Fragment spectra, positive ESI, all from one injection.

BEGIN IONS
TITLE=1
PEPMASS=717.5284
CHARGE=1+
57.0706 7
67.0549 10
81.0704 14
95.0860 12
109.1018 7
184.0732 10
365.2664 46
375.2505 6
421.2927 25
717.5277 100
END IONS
Small ions: 109.1018 C8H13+, 95.0860 C7H11+, 81.0704 C6H9+, 67.0549 C5H7+. Observed at 7.9 min.

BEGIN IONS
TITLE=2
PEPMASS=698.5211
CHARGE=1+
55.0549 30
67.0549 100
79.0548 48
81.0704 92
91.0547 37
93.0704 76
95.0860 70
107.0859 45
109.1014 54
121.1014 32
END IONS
Small ions: 109.1014 C8H13+, 107.0859 C8H11+, 95.0860 C7H11+, 93.0704 C7H9+, 91.0547 C7H7+, 81.0704 C6H9+, 79.0548 C6H7+, 67.0549 C5H7+. Observed at 7.8 min.

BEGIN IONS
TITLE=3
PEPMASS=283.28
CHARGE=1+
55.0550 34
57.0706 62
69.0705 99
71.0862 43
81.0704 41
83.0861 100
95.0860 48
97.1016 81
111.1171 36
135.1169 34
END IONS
Small ions: 83.0861 C6H11+, 81.0704 C6H9+, 71.0862 C5H11+, 69.0705 C5H9+. Observed at 7.7 min.

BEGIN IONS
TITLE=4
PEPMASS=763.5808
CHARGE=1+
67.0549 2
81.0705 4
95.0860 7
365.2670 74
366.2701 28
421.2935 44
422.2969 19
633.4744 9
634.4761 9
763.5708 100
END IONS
Small ions: 95.0860 C7H11+, 81.0705 C6H9+. Observed at 7.8 min.

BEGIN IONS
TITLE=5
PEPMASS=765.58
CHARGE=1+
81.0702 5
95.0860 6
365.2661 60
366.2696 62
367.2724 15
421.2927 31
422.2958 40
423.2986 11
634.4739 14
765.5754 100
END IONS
Small ions: 95.0860 C7H11+, 81.0702 C6H9+. Observed at 7.8 min.

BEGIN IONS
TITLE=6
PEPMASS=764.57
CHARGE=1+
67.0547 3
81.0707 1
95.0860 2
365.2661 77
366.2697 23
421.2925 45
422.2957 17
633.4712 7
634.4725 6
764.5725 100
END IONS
Tentative composition C43H80NaO9+. The selected precursor is its M+1 isotope peak. Observed at 7.9 min.

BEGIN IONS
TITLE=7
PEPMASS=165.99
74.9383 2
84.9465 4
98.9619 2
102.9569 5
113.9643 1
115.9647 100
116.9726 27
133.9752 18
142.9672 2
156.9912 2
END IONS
Likely inorganic or metal-containing ion. Observed at 7.7 min.

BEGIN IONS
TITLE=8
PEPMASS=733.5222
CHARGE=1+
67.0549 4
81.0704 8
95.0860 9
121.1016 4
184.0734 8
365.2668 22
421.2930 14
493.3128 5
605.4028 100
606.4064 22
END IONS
Small ions: 95.0860 C7H11+, 81.0704 C6H9+. Observed at 7.9 min.

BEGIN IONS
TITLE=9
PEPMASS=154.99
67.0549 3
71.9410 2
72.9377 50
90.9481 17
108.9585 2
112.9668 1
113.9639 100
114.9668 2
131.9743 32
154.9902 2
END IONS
Likely inorganic or metal-containing ion. Observed at 7.7 min.

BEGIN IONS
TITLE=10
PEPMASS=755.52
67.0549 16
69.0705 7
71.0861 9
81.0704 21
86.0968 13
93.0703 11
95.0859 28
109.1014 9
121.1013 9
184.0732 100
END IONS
Small ions: 109.1014 C8H13+, 95.0859 C7H11+, 93.0703 C7H9+, 86.0968 C5H12N+, 81.0704 C6H9+, 71.0861 C5H11+, 69.0705 C5H9+, 67.0549 C5H7+. Observed at 7.7 min.

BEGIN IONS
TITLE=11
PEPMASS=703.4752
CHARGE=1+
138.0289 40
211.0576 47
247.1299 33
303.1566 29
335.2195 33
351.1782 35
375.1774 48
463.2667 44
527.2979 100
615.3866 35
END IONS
No annotation. Observed at 7.8 min.

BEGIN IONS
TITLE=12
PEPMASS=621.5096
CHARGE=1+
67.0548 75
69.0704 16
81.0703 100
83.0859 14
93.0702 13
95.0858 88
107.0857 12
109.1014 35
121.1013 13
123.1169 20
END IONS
Small ions: 109.1014 C8H13+, 107.0857 C8H11+, 95.0858 C7H11+, 93.0702 C7H9+, 83.0859 C6H11+, 81.0703 C6H9+, 69.0704 C5H9+, 67.0548 C5H7+. Observed at 7.7 min.

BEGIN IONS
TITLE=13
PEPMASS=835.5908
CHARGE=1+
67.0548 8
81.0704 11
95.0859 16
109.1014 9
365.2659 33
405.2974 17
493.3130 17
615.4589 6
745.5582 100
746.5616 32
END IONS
Small ions: 109.1014 C8H13+, 95.0859 C7H11+, 81.0704 C6H9+, 67.0548 C5H7+. Observed at 7.9 min.

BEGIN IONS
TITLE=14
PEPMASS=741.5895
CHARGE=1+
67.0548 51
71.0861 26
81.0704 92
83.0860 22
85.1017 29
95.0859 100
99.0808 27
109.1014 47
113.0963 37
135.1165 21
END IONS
Small ions: 113.0963 C7H13O+, 109.1014 C8H13+, 99.0808 C6H11O+, 95.0859 C7H11+, 85.1017 C6H13+, 83.0860 C6H11+, 81.0704 C6H9+, 71.0861 C5H11+, 67.0548 C5H7+. Observed at 7.8 min.

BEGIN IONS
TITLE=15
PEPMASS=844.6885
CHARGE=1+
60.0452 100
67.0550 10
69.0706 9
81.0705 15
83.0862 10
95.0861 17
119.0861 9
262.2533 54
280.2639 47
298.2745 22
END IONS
Small ions: 119.0861 C9H11+, 95.0861 C7H11+, 83.0862 C6H11+, 81.0705 C6H9+. Observed at 7.8 min.

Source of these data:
Species: Euphorbiaceae
Mass spectrometer: Q-Exactive Plus
Preparation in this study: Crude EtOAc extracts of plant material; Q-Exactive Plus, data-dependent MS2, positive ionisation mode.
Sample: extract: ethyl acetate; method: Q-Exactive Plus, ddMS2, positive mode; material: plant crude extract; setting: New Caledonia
Study: New Caledonian Euphorbiaceae part1
Keywords: euphorbiaceae, new-caledonia
Repository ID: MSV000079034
